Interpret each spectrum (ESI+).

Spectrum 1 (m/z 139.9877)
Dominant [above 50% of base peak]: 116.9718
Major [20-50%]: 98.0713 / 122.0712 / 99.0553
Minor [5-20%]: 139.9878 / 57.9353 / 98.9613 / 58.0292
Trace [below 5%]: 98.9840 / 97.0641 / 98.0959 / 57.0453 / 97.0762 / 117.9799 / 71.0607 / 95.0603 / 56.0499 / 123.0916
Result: Likely inorganic or metal-containing ion. This scan alone may not settle the call. (p = 0.78). Observed at 6.8 min.

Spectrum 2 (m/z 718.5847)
Dominant [above 50% of base peak]: 538.5192 [C34H68NO3+]
Major [20-50%]: 284.2939 [C18H38NO+] / 266.2838 [C18H36N+] / 556.5299 [C34H70NO4+]
Minor [5-20%]: 95.0856 [C7H11+] / 539.5212 / 272.2579 [C16H34NO2+] / 60.0448 [C2H6NO+] / 81.0700 [C6H9+] / 109.1013 [C8H13+] / 59.0497 [C3H7O+] / 67.0546 [C5H7+] / 69.0702 [C5H9+] / 520.5090 [C34H66NO2+] / 83.0856 [C6H11+] / 97.1013 [C7H13+] / 254.2835 [C17H36N+] / 57.0703 [C4H9+]
Result: Tentatively the lipid HexCer 34:0;O3 (C40H79NO9, [M+H]+). (p = 0.52). Observed at 6.8 min.

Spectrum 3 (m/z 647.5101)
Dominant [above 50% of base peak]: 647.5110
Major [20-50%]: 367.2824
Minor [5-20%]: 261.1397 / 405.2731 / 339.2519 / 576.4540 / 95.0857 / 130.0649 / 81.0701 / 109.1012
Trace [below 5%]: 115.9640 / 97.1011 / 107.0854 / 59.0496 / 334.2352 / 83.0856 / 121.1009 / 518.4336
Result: Fragments with one fitting formula: 130.0649 C9H8N+, 109.1012 C8H13+, 107.0854 C8H11+, 97.1011 C7H13+, 95.0857 C7H11+, 83.0856 C6H11+, 81.0701 C6H9+, 59.0496 C3H7O+. Commonly read as 130.0649 (indole methylene), though other structures fit. Observed at 7.0 min.

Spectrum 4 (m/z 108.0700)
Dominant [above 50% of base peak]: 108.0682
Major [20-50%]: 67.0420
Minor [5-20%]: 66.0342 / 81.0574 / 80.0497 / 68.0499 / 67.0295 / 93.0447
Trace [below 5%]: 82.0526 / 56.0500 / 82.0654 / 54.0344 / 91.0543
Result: Fragments with one fitting formula: 80.0497 C5H6N+, 68.0499 C4H6N+, 67.0295 C3H3N2+, 66.0342 C4H4N+. Observed at 7.0 min.

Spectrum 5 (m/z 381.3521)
Dominant [above 50% of base peak]: 87.0441
Major [20-50%]: 381.3557 [C28H45+ (precursor)] / 95.0855 [C7H11+] / 109.1013 [C8H13+] / 81.0700 [C6H9+] / 121.1011 / 149.1325 [C11H17+]
Minor [5-20%]: 69.0702 [C5H9+] / 299.2721 [C22H35+ (loss of C6H10)] / 147.1167 [C11H15+] / 135.1166 / 175.1477 [C13H19+] / 163.1485 [C12H19+] / 59.0496 / 161.1326 [C12H17+] / 229.1947 [C17H25+] / 107.0855 [C8H11+] / 203.1789 [C15H23+]
Result: Best ion formula, uncertain: C28H45+. Another ion of the same compound would help confirm this. (p = 0.86). Observed at 7.0 min.

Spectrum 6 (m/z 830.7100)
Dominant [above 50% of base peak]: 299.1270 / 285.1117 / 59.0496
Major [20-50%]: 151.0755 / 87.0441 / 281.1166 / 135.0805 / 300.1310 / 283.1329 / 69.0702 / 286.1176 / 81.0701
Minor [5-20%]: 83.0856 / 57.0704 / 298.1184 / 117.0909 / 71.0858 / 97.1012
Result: Fragments with one fitting formula: 97.1012 C7H13+, 87.0441 C4H7O2+, 83.0856 C6H11+, 81.0701 C6H9+, 71.0858 C5H11+, 69.0702 C5H9+, 59.0496 C3H7O+, 57.0704 C4H9+. Observed at 6.8 min.

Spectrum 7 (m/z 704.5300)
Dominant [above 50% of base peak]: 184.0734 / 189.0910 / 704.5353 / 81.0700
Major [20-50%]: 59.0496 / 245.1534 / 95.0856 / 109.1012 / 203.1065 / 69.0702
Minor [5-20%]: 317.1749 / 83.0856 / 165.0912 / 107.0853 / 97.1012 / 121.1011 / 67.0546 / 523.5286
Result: Fragments with one fitting formula: 109.1012 C8H13+, 107.0853 C8H11+, 97.1012 C7H13+, 95.0856 C7H11+, 83.0856 C6H11+, 81.0700 C6H9+, 69.0702 C5H9+, 67.0546 C5H7+, 59.0496 C3H7O+. Observed at 6.9 min.

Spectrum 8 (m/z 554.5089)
Dominant [above 50% of base peak]: 536.4982 / 264.2682 [C18H34N+]
Major [20-50%]: 252.2683 [C17H34N+] / 95.0855 [C7H11+] / 60.0449 [C2H6NO+] / 81.0701 [C6H9+] / 267.2314 [C17H31O2+] / 270.2788 [C17H36NO+] / 69.0702 [C5H9+] / 250.2527 [C17H32N+] / 67.0546 [C5H7+] / 109.1012 [C8H13+]
Minor [5-20%]: 83.0857 [C6H11+] / 57.0704 [C4H9+] / 97.1011 [C7H13+] / 537.5027 / 518.4891 [C34H64NO2+ (loss of 2 H2O)] / 262.2523 [C18H32N+]
Result: Best ion formula, uncertain: C34H68NO4+. This scan alone may not settle the call. (p = 0.74). Observed at 6.8 min.

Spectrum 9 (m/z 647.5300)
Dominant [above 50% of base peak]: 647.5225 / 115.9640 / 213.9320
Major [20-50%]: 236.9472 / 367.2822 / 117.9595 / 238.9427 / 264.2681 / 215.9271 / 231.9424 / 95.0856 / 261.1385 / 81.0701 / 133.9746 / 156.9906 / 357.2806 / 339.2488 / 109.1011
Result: Fragments with one fitting formula: 109.1011 C8H13+, 95.0856 C7H11+, 81.0701 C6H9+. Observed at 6.8 min.

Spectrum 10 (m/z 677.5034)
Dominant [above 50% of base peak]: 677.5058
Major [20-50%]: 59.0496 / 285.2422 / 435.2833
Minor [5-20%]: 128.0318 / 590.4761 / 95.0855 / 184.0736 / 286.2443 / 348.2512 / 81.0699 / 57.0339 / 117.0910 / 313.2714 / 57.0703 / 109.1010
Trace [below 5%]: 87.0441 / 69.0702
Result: Fragments with one fitting formula: 109.1010 C8H13+, 95.0855 C7H11+, 87.0441 C4H7O2+, 81.0699 C6H9+, 69.0702 C5H9+, 59.0496 C3H7O+, 57.0703 C4H9+, 57.0339 C3H5O+. Observed at 6.9 min.

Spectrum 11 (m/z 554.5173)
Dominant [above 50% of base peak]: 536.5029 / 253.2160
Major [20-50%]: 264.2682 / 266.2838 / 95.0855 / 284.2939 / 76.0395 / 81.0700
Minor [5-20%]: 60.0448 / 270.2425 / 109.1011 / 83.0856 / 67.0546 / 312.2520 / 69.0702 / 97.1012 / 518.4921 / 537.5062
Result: Ranked ion formulas (unconfirmed): C34H68NO4+ (score 0.88, explains 96%). The first would be C34H67NO4 as [M+H]+. If C34H68NO4+: fragments: 536.5029 C34H66NO3+, 518.4921 C34H64NO2+, 312.2520 C18H34NO3+, 284.2939 C18H38NO+, 270.2425 C16H32NO2+, 266.2838 C18H36N+, 264.2682 C18H34N+, 253.2160 C16H29O2+, 109.1011 C8H13+, 97.1012 C7H13+, 95.0855 C7H11+, 83.0856 C6H11+, 81.0700 C6H9+, 76.0395 C2H6NO2+, 69.0702 C5H9+, 67.0546 C5H7+, 60.0448 C2H6NO+. Observed at 7.0 min.

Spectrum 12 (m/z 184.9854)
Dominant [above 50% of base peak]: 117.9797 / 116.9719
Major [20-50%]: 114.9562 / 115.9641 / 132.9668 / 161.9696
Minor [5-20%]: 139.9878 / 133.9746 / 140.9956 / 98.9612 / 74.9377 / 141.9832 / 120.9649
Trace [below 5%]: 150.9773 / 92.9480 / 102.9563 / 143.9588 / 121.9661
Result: Likely inorganic or metal-containing ion. (p = 0.80). Observed at 6.8 min.

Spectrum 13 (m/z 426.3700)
Dominant [above 50% of base peak]: 426.3726 [C29H48NO+ (precursor)]
Major [20-50%]: 367.3358 [C27H43+ (loss of C2H5NO)] / 159.1168 [C12H15+] / 384.3627 [C27H46N+ (loss of C2H2O)] / 98.9841 / 85.0285
Minor [5-20%]: 127.0156 / 95.0855 [C7H11+] / 165.0910 / 81.0701 [C6H9+] / 161.1324 [C12H17+] / 109.1013 [C8H13+] / 57.0704 [C4H9+] / 83.0856 [C6H11+] / 75.0444 / 173.1328 [C13H17+] / 69.0702 [C5H9+] / 107.0855 [C8H11+]
Result: Best ion formula, uncertain: C29H48NO+. Class: Steroids and steroid derivatives. (p = 0.76). Observed at 6.8 min.
Structure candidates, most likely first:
- CC(=O)NC1CCC2(C)C(=CC=C3C2CCC2(C)C3CCC2C(C)CCCC(C)C)C1 as [M+H]+: 7%
- CC(=O)NC1CC2C3CCC(C(C)CCCC(C)C)C3(C)CCC2C2(C)CCC(O)CC12O as [M+H-2H2O]+: 4%
- not listed: 89%

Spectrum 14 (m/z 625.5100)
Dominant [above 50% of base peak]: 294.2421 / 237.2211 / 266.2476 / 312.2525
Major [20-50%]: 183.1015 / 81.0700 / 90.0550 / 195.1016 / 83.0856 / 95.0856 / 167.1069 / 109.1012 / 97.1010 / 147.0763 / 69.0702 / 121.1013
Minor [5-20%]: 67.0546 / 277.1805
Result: Fragments with one fitting formula: 109.1012 C8H13+, 97.1010 C7H13+, 95.0856 C7H11+, 90.0550 C3H8NO2+, 83.0856 C6H11+, 81.0700 C6H9+, 69.0702 C5H9+, 67.0546 C5H7+. Observed at 7.0 min.

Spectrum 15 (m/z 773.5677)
Dominant [above 50% of base peak]: 59.0496 [C3H7O+]
Major [20-50%]: 57.0340 [C3H5O+] / 117.0911 [C6H13O2+] / 87.0443 [C4H7O2+] / 415.2816
Minor [5-20%]: 773.5634 [C48H78NaO6+ (precursor)] / 184.0727 [C9H12O4+•] / 115.0753 [C6H11O2+] / 175.1327 [C9H19O3+] / 81.0702 [C6H9+] / 233.1746 [C12H25O4+] / 109.1010 [C8H13+] / 83.0857 [C6H11+] / 95.0855 [C7H11+]
Trace [below 5%]: 73.0285 [C3H5O2+] / 99.0807 [C6H11O+] / 447.3458 / 415.9746
Result: Tentatively CC(CCC(=O)O)C1CCC2C3CCC4CC(OC(=O)CCC(C)C5CCC6C7C(O)CC8CC(O)CCC8(C)C7CCC56C)CCC4(C)C3CCC12C or a related isomer (C48H78O6, [M+Na]+). Class: Steroids and steroid derivatives. Another ion of the same compound would help confirm this. (p = 0.51). Observed at 6.9 min.

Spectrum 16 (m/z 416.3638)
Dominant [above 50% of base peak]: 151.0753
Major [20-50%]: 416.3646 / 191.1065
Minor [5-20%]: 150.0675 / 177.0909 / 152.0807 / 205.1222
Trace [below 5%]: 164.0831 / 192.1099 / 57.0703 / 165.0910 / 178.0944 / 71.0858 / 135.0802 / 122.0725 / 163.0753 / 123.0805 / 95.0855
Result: Ranked ion formulas (unconfirmed): C26H46N3O+ (score 0.21, explains 79%). Observed at 6.8 min.

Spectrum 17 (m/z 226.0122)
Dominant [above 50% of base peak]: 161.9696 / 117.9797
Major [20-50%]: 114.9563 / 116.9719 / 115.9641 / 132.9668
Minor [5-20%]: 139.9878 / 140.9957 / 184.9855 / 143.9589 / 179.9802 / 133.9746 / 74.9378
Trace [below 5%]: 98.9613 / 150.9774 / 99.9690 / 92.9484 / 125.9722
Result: Likely inorganic or metal-containing ion. (p = 0.80). Observed at 6.8 min.

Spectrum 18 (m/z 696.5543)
Dominant [above 50% of base peak]: 357.2789 [C24H37O2+] / 414.2997 [C26H40NO3+] / 310.2370 [C18H32NO3+]
Major [20-50%]: 339.2683 [C24H35O+] / 81.0701 [C6H9+] / 95.0853 [C7H11+] / 109.1012 [C8H13+] / 147.1169 [C11H15+] / 59.0497 [C3H7O+] / 121.1012 / 76.0396 [C2H6NO2+] / 135.1167 / 215.1800 [C16H23+] / 201.1642 [C15H21+] / 107.0853 [C8H11+]
Minor [5-20%]: 161.1324 [C12H17+] / 93.0698 [C7H9+] / 321.2574 [C24H33+]
Result: Best ion formula, uncertain: C44H74NO5+. (p = 0.58). Observed at 6.9 min.

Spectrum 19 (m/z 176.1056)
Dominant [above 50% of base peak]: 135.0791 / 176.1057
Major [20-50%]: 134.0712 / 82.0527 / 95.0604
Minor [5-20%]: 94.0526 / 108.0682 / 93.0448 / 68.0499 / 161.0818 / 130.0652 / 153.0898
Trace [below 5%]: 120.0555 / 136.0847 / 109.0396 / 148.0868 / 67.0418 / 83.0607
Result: Fragments with one fitting formula: 130.0652 C9H8N+, 68.0499 C4H6N+. Observed at 6.8 min.

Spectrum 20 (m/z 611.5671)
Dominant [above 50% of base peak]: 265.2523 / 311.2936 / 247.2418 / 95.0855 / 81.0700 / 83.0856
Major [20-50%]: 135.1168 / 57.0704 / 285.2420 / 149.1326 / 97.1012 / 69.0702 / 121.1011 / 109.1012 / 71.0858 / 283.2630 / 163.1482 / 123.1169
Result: Fragments with one fitting formula: 163.1482 C12H19+, 149.1326 C11H17+, 123.1169 C9H15+, 109.1012 C8H13+, 97.1012 C7H13+, 95.0855 C7H11+, 83.0856 C6H11+, 81.0700 C6H9+, 71.0858 C5H11+, 69.0702 C5H9+, 57.0704 C4H9+. Ranked ion formulas (unconfirmed): C37H75N2O4+ (score 0.22, explains 100%). Observed at 6.9 min.

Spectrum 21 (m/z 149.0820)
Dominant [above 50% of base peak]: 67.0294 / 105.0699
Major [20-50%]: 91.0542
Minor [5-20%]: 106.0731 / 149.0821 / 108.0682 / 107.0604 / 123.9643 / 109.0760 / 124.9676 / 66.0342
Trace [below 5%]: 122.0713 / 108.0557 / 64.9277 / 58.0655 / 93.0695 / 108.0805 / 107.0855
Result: The ion is C7H9N4+. Observed at 6.8 min.

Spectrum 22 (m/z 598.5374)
Dominant [above 50% of base peak]: 299.2574 [C18H35O3+]
Major [20-50%]: 81.0701 [C6H9+] / 71.0858 [C5H11+] / 57.0704 [C4H9+] / 97.1012 [C7H13+] / 73.0287 [C3H5O2+] / 83.0856 [C6H11+] / 141.1275 [C9H17O+] / 95.0856 [C7H11+]
Minor [5-20%]: 69.0703 [C5H9+] / 263.2369 [C18H31O+] / 123.1166 [C9H15+] / 111.1169 [C8H15+] / 89.0598 / 245.2268 [C18H29+] / 109.1011 [C8H13+] / 180.1021 [C10H14NO2+] / 67.0547 [C5H7+]
Result: C36H72NO5+; most likely C36H68O5 as [M+NH4]+. No structure assigned. (p = 0.86). Observed at 7.0 min.

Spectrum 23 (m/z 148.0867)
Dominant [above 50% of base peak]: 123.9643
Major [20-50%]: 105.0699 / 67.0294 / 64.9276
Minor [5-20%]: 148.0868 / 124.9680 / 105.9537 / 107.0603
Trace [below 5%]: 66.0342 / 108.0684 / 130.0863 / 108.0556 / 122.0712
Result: Best ion formula, uncertain: C8H10N3+. Some main peaks are unassigned, so the spectrum may be mixed. Observed at 6.8 min.

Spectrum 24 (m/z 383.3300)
Dominant [above 50% of base peak]: 383.3308 [C27H43O+ (precursor)]
Major [20-50%]: 87.0441
Minor [5-20%]: 81.0700 [C6H9+] / 95.0855 [C7H11+] / 247.2421 [C18H31+] / 161.0960 [C11H13O+] / 163.1483 [C12H19+] / 83.0856 [C6H11+] / 109.1013 [C8H13+] / 59.0497 [C3H7O+] / 135.1169 / 175.1118 [C12H15O+] / 149.1324 [C11H17+] / 97.0646 [C6H9O+] / 121.1010 / 107.0854 [C8H11+]
Trace [below 5%]: 69.0701 [C5H9+] / 71.0857 [C5H11+]
Result: The ion is C27H43O+. (p = 0.94). Observed at 6.8 min.

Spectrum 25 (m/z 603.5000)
Dominant [above 50% of base peak]: 603.4971 [C38H67O5+ (precursor)] / 321.2398 / 81.0701 [C6H9+] / 95.0856 [C7H11+]
Major [20-50%]: 67.0546 [C5H7+] / 109.1014 [C8H13+] / 585.4775 / 93.0700 [C7H9+] / 347.2582 [C22H35O3+] / 319.1869 / 121.1012
Minor [5-20%]: 135.1165 / 69.0702 [C5H9+] / 107.0853 [C8H11+] / 123.1167 [C9H15+] / 119.0855 [C9H11+] / 97.1012 [C7H13+] / 149.1324 [C11H17+]
Result: Best ion formula, uncertain: C38H67O5+. This scan alone may not settle the call. (p = 0.57). Observed at 7.0 min.

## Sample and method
Organism: Homo sapiens
MS platform: Q Exactive
Clinical group: healthy
Extract: ethanol-water (9:1)
Material: feces
Method: C18 positive ESI, Q Exactive
Dataset: Amerindians UrbanizationGradient
MassIVE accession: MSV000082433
